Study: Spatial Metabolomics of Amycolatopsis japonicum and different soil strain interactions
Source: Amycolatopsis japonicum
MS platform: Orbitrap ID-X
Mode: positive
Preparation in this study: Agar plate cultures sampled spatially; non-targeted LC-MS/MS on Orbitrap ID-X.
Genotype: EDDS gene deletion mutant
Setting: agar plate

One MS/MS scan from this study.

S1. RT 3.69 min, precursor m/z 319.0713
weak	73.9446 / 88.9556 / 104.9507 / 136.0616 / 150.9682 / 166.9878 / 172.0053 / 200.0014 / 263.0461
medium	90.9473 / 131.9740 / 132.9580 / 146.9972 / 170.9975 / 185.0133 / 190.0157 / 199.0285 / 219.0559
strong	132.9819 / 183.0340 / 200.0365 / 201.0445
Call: Likely iron adduct ion: FeC11H21NO6+. (p = 0.68)
